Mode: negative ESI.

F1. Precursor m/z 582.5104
strong (>30%): 536.5010 [C34H66NO3- (CH2O2 lost)]
medium (5-30%): 522.3505 546.0876
Best ion formula, uncertain: C35H68NO5-. Elutes at 4726 s. Collision energy 35.

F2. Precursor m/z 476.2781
strong (>30%): 279.2344 [C18H31O2-]
Tentatively the lipid LPE 18:2 (C23H44NO7P, [M-H]-). A better scan would help confirm this. Elutes at 4818 s. Collision energy 35.

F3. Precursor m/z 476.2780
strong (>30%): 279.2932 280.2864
Tentatively the lipid LPE 18:2 (C23H44NO7P, [M-H]-). A better scan would help confirm this. Elutes at 4822 s. Collision energy 35.

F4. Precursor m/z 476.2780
strong (>30%): 279.2341 [C18H31O2-] 280.2655 [C18H34NO-]
Probably LPE 18:2, C23H44NO7P, as [M-H]-. Elutes at 4824 s. Collision energy 35.

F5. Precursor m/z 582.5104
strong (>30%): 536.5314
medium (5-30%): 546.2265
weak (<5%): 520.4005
Composition C35H68NO5-; not identified further. A better scan would help confirm this. Some main peaks are unassigned, so the spectrum may be mixed. Elutes at 4825 s. Collision energy 35.

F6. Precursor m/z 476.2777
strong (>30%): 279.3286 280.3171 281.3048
Best ion formula, uncertain: C23H43NO7P-. A better scan would help confirm this. Some main peaks are unassigned, so the spectrum may be mixed. Elutes at 4833 s. Collision energy 35.

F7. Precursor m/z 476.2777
strong (>30%): 279.3364 280.3022 [C19H38N-]
medium (5-30%): 281.2796
Tentatively the lipid LPE 18:2 (C23H44NO7P, [M-H]-). A better scan would help confirm this. Elutes at 4836 s. Collision energy 35.

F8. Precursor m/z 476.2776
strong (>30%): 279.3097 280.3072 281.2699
Best ion formula, uncertain: C23H43NO7P-. A better scan would help confirm this. Some main peaks are unassigned, so the spectrum may be mixed. Elutes at 4839 s. Collision energy 35.

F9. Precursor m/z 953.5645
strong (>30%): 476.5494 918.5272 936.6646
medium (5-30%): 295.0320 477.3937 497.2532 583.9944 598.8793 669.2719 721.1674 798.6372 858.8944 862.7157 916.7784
Best ion formula, uncertain: C46H87N2O14P2-. Another ion of the same compound would help confirm this. Some main peaks are unassigned, so the spectrum may be mixed. Elutes at 4841 s. Collision energy 35.

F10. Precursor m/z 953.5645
strong (>30%): 362.8254 373.0362 476.4355 529.3574 625.3262 712.5385 755.3502 [C34H61O14P2-] 805.0895 839.3585 868.5419 903.0219 916.5989 939.8738
medium (5-30%): 546.2231
Best ion formula, uncertain: C46H87N2O14P2-. Another ion of the same compound would help confirm this. Elutes at 4841 s. Collision energy 35.

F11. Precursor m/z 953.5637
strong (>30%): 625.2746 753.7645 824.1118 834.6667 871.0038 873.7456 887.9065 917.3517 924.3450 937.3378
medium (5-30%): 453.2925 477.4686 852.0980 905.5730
Best ion formula, uncertain: C46H87N2O14P2-. Another ion of the same compound would help confirm this. Some main peaks are unassigned, so the spectrum may be mixed. Elutes at 4847 s. Collision energy 35.

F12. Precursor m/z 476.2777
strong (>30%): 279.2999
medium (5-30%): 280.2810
Best ion formula, uncertain: C23H43NO7P-. A better scan would help confirm this. Elutes at 4852 s. Collision energy 35.

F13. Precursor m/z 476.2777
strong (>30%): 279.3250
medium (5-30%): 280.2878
Best ion formula, uncertain: C23H43NO7P-. A better scan would help confirm this. Elutes at 4854 s. Collision energy 35.

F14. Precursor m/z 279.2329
strong (>30%): 243.8729 261.2216 [C18H29O- (H2O lost)]
medium (5-30%): 235.1884
weak (<5%): 168.8920
Best ion formula, uncertain: C18H31O2-. Elutes at 4861 s. Collision energy 35.

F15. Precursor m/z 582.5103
strong (>30%): 536.4726 [C33H62NO4- (C2H6O lost)]
weak (<5%): 522.5466
Best ion formula, uncertain: C35H68NO5-. Elutes at 4912 s. Collision energy 35.

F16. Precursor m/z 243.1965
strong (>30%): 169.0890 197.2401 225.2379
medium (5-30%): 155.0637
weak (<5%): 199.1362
Best ion formula, uncertain: C14H27O3-. Some main peaks are unassigned, so the spectrum may be mixed. Elutes at 4915 s. Collision energy 35.

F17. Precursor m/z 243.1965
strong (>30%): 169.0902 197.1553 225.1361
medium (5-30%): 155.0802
Best ion formula, uncertain: C14H27O3-. Some main peaks are unassigned, so the spectrum may be mixed. Elutes at 4944 s. Collision energy 35.

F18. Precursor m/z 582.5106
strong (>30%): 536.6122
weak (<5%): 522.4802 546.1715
Best ion formula, uncertain: C35H68NO5-. Some main peaks are unassigned, so the spectrum may be mixed. Elutes at 4954 s. Collision energy 35.

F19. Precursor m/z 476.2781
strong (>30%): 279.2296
Best ion formula, uncertain: C23H43NO7P-. Elutes at 4958 s. Collision energy 35.

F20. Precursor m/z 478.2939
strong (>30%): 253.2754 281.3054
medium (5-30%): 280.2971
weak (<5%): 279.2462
Best ion formula, uncertain: C23H45NO7P-. Elutes at 4997 s. Collision energy 35.

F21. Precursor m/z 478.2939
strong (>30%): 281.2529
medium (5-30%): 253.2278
Best ion formula, uncertain: C23H45NO7P-. A better scan would help confirm this. Elutes at 5017 s. Collision energy 35.

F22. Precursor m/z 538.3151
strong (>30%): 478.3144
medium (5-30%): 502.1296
Best ion formula, uncertain: C25H49NO9P-. Another ion of the same compound would help confirm this. Elutes at 5018 s. Collision energy 35.

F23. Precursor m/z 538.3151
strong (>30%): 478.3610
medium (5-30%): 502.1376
Best ion formula, uncertain: C25H49NO9P-. Another ion of the same compound would help confirm this. Some main peaks are unassigned, so the spectrum may be mixed. Elutes at 5021 s. Collision energy 35.

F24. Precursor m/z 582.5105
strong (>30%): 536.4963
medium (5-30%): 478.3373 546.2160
Best ion formula, uncertain: C35H68NO5-. Some main peaks are unassigned, so the spectrum may be mixed. Elutes at 5021 s. Collision energy 35.

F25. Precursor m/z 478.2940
strong (>30%): 281.2113 [C17H29O3-]
medium (5-30%): 253.2985
Tentatively the lipid LPE 18:1 (C23H46NO7P, [M-H]-). A better scan would help confirm this. Elutes at 5024 s. Collision energy 35.

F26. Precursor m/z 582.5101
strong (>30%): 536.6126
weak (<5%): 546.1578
Best ion formula, uncertain: C35H68NO5-. A better scan would help confirm this. Some main peaks are unassigned, so the spectrum may be mixed. Elutes at 5070 s. Collision energy 35.

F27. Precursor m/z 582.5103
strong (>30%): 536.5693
Best ion formula, uncertain: C35H68NO5-. Some main peaks are unassigned, so the spectrum may be mixed. Elutes at 5073 s. Collision energy 35.

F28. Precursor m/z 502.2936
strong (>30%): 305.2490 [C20H33O2-]
Ion C25H45NO7P-, likely [M-H]- of C25H46NO7P; structure open. Elutes at 5103 s. Collision energy 35.

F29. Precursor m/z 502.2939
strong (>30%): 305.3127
Best ion formula, uncertain: C25H45NO7P-. A better scan would help confirm this. Elutes at 5105 s. Collision energy 35.

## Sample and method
Listed for the study as a whole: food metagenome, blank sample
Instrument: LTQ-FT (Thermo Fisher Scientific)
This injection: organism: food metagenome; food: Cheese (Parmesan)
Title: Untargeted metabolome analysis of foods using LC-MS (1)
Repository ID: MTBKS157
